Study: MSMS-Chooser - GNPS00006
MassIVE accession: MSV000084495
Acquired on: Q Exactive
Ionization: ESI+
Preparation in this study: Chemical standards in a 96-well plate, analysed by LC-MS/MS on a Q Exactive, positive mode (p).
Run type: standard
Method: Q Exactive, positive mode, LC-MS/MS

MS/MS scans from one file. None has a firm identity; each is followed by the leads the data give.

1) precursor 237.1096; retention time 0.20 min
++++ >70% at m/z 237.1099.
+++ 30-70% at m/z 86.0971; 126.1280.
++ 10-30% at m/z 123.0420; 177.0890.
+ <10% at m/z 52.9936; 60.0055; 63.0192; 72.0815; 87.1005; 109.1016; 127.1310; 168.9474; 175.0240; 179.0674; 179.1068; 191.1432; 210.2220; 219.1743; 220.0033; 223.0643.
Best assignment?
Mass differences fit C2H4O2 to 177.0890. By mass alone: 109.1016 C8H13+.

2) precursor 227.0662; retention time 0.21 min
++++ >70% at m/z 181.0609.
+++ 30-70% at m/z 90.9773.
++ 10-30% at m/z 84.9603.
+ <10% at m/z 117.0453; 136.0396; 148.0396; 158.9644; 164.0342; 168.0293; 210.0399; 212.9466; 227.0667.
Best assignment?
[M+H]+ of C9H10N2O5; probably 3-nitro-l-tyrosine, NC(Cc1ccc(O)c([N+](=O)[O-])c1)C(=O)O or a near isomer.
Peak assignments: 117.0453 = C7H5N2+ (loss of C2H6O5); 136.0396 = C7H6NO2+ (loss of C2H5NO3); 168.0293 = C7H6NO4+ (loss of C2H5NO); 181.0609 = C8H9N2O3+ (loss of CH2O2); 210.0399 = C9H8NO5+ (loss of NH3); 227.0667 = precursor
Possible structures for C9H10N2O5 [M+H]+ (probability): 12% 3-nitro-l-tyrosine, NC(Cc1ccc(O)c([N+](=O)[O-])c1)C(=O)O; 88% none of these

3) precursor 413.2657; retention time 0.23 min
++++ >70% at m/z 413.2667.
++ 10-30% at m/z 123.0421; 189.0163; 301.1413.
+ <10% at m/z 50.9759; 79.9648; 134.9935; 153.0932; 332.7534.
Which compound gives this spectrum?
[M+Na]+ of C24H38O4; a weak lead is Dioctyl Phthalate, CCCCCCCCOC(=O)c1ccccc1C(=O)OCCCCCCCC or something close to it.
Peak assignments: 123.0421 = C5H8NaO2+; 189.0163 = C8H6NaO4+; 301.1413 = C16H22NaO4+ (loss of C8H16); 413.2667 = precursor
Possible structures for C24H38O4 [M+Na]+ (probability): 61% Dioctyl Phthalate, CCCCCCCCOC(=O)c1ccccc1C(=O)OCCCCCCCC; 5% Diisooctyl phthalate, CC(C)CCCCCOC(=O)c1ccccc1C(=O)OCCCCCC(C)C; 34% none of these

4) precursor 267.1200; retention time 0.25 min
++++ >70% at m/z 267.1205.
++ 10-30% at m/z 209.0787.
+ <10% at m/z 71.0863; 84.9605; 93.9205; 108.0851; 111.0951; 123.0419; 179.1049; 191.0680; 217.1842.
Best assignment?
Ion formula probably C12H20NaO5+.
Peak assignments: 71.0863 = C5H11+ (loss of C7H9NaO5); 123.0419 = C5H8NaO2+ (loss of C7H12O3); 179.1049 = C9H16NaO2+ (loss of C3H4O3); 191.0680 = C9H12NaO3+ (loss of C3H8O2); 209.0787 = C9H14NaO4+ (loss of C3H6O); 267.1205 = precursor

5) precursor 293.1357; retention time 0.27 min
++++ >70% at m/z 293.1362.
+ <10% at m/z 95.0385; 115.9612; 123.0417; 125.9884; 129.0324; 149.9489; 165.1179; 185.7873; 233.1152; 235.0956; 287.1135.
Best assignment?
Ion formula probably C14H22NaO5+.
